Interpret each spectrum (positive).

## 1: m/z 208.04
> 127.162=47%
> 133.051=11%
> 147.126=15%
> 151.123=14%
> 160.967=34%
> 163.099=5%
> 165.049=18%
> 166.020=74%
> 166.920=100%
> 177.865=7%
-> Likely inorganic or metal-containing ion. A better scan would help confirm this. Eluted at 1173 s.

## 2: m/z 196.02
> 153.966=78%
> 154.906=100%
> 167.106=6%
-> Likely inorganic or metal-containing ion. A better scan would help confirm this. Eluted at 1178 s.

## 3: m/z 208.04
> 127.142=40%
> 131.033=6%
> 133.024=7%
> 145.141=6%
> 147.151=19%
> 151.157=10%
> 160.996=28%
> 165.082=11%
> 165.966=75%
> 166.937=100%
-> Likely inorganic or metal-containing ion. A better scan would help confirm this. Eluted at 1177 s.

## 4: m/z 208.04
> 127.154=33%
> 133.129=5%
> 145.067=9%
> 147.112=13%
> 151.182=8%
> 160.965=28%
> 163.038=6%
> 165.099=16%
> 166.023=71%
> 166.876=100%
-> Likely inorganic or metal-containing ion. A better scan would help confirm this. Eluted at 1174 s.

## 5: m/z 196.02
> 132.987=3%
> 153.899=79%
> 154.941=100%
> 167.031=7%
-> Likely inorganic or metal-containing ion. A better scan would help confirm this. Eluted at 1177 s.

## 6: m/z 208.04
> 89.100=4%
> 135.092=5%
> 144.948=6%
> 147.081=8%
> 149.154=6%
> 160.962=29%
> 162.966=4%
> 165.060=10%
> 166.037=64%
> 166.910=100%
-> Likely inorganic or metal-containing ion. A better scan would help confirm this. Eluted at 1178 s.

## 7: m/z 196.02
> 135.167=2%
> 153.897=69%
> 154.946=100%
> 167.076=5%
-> Likely inorganic or metal-containing ion. A better scan would help confirm this. Eluted at 1176 s.

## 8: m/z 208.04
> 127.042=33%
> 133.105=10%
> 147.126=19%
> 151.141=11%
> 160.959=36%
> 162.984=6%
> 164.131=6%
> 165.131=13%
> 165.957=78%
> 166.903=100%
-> Likely inorganic or metal-containing ion. A better scan would help confirm this. Eluted at 1175 s.

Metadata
Organism: Thalassiosira pseudonana
Mass spectrometer: Thermo Scientific LTQ FT Ultra
Study design: The study characterizes dissolved organic matter produced by the diatom Thalassiosira pseudonana using untargeted metabolomics. It profiles both intracellular (endo) and extracellular (exo) metabolites.
Method: reverse phase LC, LTQ FT Ultra, ESI positive
Extract: 90:10 water:acetonitrile
Title: MetaboLights MTBLS144 - GNPS Dissolved organic matter produced by Thalassiosira pseudonana
